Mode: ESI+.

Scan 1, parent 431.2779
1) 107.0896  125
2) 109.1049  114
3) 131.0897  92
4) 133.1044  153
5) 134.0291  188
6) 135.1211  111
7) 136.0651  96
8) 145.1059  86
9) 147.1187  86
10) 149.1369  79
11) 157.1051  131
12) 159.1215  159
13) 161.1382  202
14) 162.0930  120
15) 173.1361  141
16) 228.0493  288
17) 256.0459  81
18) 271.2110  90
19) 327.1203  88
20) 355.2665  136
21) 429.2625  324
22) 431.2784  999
Ion formula C24H40NaO5+; adduct and structure open. Much of the strong signal is not assigned to this ion. RT 5.2 min.

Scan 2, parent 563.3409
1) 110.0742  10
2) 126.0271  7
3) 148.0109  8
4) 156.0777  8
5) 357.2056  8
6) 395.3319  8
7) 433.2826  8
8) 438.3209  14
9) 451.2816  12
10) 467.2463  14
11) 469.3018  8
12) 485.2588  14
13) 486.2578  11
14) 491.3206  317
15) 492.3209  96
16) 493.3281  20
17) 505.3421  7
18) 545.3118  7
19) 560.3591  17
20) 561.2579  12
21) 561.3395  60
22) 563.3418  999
Tentative composition C27H51N2O8S+. A better scan would help confirm this. Confidence 0.56. RT 5.2 min.
Chance of each structure for C27H50N2O8S [M+H]+: C[N+](C)(C)CC(CC(=O)[O-])OC(=O)CCCCCCCC=CCCCCCCCC(=O)NCCS(=O)(=O)O (in silico), p=12% | something else, p=88%

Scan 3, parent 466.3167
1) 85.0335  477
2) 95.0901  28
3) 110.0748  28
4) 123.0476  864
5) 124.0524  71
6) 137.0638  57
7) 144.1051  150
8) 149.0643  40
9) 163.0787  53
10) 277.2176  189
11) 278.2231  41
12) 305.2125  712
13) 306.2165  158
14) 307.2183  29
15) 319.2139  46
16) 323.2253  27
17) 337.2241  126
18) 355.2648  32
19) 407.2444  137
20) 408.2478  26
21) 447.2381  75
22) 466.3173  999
Precursor loses C3H9N to 407.2444. Ion formula C26H44NO6+; adduct and structure open. RT 5.3 min.

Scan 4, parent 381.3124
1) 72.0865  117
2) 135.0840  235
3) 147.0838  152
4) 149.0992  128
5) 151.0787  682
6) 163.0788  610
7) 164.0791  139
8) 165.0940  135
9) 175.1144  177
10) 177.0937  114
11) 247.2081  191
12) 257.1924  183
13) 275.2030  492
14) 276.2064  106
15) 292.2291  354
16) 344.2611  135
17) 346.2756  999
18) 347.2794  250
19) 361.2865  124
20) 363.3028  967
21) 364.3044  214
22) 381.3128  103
Precursor loses H2O to 363.3028, H2O + NH3 to 346.2756. Tentative composition C22H41N2O3+. A better scan would help confirm this. RT 5.3 min.

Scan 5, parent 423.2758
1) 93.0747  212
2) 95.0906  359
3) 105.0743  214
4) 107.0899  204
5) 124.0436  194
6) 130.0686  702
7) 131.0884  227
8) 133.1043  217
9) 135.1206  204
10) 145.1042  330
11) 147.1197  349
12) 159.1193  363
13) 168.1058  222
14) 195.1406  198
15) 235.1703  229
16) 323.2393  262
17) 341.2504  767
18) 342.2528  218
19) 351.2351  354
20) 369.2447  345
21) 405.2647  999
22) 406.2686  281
Precursor loses 3 H2O to 369.2447. Ion formula C24H39O6+; adduct and structure open. A better scan would help confirm this. RT 5.3 min.

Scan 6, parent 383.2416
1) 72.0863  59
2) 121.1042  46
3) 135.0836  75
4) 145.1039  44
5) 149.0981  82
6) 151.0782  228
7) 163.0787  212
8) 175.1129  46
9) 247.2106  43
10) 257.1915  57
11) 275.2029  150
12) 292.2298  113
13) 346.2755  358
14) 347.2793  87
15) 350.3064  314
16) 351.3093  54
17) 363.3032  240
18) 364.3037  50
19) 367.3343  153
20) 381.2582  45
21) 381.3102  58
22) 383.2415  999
Formula: undetermined. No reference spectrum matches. RT 5.4 min.

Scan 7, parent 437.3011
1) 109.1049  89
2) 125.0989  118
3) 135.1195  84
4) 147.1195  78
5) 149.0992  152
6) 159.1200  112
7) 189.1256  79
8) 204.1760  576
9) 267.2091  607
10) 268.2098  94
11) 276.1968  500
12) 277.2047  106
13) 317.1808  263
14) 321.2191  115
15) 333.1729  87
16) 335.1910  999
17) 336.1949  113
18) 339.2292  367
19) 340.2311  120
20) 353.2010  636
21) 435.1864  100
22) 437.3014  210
Tentative composition C27H42NaO3+. Another ion of the same compound would help confirm this. Much of the strong signal is not assigned to this ion. RT 5.4 min.

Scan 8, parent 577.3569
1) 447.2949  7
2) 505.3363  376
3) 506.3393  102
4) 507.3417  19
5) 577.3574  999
C27H54NaO11+; most likely C27H54O11 as [M+Na]+. No structure assigned. Another ion of the same compound would help confirm this. Confidence 0.85. RT 5.5 min.

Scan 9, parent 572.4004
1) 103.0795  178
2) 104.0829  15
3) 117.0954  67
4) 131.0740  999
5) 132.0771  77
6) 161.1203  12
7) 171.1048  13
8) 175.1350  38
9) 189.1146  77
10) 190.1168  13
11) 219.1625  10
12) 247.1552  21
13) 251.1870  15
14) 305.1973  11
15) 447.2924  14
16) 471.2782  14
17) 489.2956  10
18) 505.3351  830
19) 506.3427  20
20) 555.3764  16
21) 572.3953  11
Ion formula C27H58NO11+; adduct and structure open. A better scan would help confirm this. RT 5.5 min.

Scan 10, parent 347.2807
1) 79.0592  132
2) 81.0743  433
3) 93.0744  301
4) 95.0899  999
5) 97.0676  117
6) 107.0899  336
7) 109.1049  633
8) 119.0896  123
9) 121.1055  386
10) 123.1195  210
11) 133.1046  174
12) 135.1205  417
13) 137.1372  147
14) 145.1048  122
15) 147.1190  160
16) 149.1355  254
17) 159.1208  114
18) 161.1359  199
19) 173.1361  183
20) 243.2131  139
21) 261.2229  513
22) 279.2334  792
Ion formula C19H39O5+; adduct and structure open. A better scan would help confirm this. Much of the strong signal is not assigned to this ion. RT 5.5 min.

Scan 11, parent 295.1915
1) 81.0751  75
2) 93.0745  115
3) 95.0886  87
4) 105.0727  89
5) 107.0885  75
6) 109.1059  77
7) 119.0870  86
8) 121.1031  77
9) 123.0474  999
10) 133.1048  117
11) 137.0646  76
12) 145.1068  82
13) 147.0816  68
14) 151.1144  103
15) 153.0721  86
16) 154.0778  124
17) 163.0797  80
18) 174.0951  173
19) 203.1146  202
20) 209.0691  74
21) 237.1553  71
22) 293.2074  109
Formula: undetermined. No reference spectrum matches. RT 5.5 min.

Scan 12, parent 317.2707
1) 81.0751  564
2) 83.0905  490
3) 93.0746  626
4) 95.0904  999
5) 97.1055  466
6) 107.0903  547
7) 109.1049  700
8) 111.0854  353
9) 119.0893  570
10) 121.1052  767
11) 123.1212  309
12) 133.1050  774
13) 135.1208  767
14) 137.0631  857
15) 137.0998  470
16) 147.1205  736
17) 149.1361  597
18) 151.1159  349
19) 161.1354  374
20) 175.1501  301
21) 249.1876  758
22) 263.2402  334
Precursor loses 3 H2O to 263.2402. Ion formula C18H37O4+; adduct and structure open. A better scan would help confirm this. Much of the strong signal is not assigned to this ion. RT 5.6 min.

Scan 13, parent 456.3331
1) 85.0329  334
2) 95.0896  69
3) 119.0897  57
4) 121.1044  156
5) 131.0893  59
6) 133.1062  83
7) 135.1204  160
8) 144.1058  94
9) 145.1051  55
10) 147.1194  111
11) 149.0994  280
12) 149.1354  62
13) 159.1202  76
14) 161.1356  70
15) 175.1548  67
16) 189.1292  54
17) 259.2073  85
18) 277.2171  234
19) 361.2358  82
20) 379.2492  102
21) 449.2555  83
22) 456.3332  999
Tentative composition C25H46NO6+. RT 5.6 min.

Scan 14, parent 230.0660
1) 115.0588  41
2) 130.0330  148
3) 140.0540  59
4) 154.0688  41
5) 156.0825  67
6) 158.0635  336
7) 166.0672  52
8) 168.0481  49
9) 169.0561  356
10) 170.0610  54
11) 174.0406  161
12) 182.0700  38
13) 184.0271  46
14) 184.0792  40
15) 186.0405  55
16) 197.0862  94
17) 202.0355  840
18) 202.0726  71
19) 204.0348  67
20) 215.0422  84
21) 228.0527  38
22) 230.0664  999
Precursor loses C2H4 to 202.0355. Tentative composition C13H12NOS+. A better scan would help confirm this. Confidence 0.79. RT 5.6 min.

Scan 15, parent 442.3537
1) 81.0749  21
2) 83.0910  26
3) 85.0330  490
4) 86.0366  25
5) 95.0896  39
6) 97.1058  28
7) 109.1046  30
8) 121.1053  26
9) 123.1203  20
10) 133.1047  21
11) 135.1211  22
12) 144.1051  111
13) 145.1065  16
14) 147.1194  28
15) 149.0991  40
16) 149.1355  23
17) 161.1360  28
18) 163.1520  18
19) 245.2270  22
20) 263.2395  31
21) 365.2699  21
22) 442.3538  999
Tentative composition C25H48NO5+. RT 5.7 min.

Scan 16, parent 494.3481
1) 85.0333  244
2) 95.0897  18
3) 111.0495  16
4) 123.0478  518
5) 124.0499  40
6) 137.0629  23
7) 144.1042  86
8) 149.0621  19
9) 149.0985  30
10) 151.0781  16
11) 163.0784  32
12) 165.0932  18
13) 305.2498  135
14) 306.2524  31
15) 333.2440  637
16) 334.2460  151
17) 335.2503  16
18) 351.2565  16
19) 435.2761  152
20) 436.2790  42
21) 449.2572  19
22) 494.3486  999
Precursor loses C3H9N to 435.2761. Tentative composition C28H48NO6+. A better scan would help confirm this. Confidence 0.77. RT 5.7 min.

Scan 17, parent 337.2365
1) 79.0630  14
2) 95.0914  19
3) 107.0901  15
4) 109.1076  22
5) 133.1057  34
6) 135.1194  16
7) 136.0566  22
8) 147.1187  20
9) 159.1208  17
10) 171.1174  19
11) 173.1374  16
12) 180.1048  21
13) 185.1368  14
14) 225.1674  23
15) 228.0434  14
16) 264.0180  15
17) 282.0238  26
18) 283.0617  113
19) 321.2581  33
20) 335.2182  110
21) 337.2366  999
Formula: undetermined. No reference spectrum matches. RT 5.8 min.

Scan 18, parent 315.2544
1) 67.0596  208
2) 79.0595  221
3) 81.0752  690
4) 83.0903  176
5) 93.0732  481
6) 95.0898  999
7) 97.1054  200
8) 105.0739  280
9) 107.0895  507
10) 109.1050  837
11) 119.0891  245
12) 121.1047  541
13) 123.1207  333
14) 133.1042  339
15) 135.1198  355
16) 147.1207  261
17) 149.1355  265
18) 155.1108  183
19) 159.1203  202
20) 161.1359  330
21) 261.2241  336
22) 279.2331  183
Precursor loses 3 H2O to 261.2241. C18H35O4+; most likely C18H34O4 as [M+H]+. No structure assigned. Much of the strong signal is not assigned to this ion. RT 5.8 min.

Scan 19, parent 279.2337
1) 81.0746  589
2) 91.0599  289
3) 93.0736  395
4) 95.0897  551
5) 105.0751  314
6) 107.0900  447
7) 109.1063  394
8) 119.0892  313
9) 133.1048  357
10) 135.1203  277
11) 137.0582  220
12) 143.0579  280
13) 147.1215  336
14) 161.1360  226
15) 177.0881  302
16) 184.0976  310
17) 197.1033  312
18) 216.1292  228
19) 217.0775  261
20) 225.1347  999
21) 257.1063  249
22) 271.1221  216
Formula: undetermined. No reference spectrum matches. RT 5.8 min.

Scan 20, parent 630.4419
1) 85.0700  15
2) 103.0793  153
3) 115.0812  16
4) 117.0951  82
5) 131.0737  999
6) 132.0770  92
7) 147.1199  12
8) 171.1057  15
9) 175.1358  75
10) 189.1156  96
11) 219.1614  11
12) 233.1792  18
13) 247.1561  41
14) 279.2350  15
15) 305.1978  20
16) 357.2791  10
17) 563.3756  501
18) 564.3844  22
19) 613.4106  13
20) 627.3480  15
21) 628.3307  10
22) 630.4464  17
Tentative composition C30H64NO12+. Confidence 0.57. RT 5.8 min.

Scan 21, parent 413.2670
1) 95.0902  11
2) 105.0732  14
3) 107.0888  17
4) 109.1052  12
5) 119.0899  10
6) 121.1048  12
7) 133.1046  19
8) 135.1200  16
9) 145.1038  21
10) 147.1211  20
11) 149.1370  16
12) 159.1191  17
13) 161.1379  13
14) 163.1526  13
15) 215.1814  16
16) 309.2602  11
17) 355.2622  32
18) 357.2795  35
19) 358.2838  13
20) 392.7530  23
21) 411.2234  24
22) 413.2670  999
Ion formula C24H38NaO4+; adduct and structure open. A better scan would help confirm this. RT 5.8 min.

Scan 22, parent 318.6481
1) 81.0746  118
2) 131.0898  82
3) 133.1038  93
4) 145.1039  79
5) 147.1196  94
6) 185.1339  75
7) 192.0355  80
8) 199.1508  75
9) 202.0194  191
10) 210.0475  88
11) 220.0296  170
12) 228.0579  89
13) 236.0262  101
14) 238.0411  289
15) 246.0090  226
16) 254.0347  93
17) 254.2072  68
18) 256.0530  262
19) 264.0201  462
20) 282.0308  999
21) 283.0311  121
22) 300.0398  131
Formula: undetermined. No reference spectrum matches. RT 5.9 min.

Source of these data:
Organism or sample type: Mus musculus
Acquired on: impact
Extract: 50% methanol
Latitude and longitude as deposited: 32.84 N, 117.26 W
Treatment: Trypanosoma cruzi infection (CL+Luc)
Method: LC-MS C18 positive ESI, maXis Impact
Infection phase: post
Health: Chagas disease (infected)
Time: day 28 post-infection
Material: feces
